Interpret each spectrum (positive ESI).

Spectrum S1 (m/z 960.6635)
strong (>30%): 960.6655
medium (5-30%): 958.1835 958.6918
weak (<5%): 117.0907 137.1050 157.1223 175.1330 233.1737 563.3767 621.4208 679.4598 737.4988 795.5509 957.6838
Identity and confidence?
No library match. Formula: undetermined. Low-mass fragments fit 157.1223 C9H17O2+, 117.0907 C6H13O2+. RT 9.4 min.

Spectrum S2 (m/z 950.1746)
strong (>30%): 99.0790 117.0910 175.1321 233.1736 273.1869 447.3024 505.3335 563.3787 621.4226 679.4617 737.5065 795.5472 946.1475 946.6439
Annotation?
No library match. Formula: undetermined. Low-mass fragments fit 117.0910 C6H13O2+. RT 9.4 min.

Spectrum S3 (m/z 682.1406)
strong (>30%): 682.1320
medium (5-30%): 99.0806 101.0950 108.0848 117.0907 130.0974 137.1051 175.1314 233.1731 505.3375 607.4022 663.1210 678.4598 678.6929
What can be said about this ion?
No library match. Formula: undetermined. Low-mass fragments fit 130.0974 C5H12N3O+, 117.0907 C6H13O2+, 99.0806 C6H11O+. RT 9.4 min.

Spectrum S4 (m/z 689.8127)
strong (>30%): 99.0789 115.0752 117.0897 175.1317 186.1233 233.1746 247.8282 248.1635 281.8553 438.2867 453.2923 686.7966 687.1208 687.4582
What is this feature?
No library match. Formula: undetermined. Low-mass fragments fit 115.0752 C6H11O2+. RT 9.4 min.

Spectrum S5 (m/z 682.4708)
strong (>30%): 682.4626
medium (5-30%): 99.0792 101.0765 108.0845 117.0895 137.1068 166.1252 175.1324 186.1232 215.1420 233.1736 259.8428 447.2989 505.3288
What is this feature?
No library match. Formula: undetermined. Low-mass fragments fit 137.1068 C8H13N2+. RT 9.4 min.

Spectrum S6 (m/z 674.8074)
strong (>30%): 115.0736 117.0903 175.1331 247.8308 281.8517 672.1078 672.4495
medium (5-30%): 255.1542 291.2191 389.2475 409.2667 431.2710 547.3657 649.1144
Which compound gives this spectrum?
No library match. Formula: undetermined. RT 9.4 min.

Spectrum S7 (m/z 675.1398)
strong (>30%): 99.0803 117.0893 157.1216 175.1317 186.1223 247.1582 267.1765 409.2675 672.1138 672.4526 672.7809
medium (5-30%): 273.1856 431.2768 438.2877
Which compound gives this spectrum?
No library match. Formula: undetermined. Low-mass fragments fit 99.0803 C6H11O+. RT 9.4 min.

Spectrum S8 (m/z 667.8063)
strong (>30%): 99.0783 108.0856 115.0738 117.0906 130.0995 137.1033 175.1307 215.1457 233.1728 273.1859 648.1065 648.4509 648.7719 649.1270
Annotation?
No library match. Formula: undetermined. Low-mass fragments fit 117.0906 C6H13O2+. RT 9.4 min.
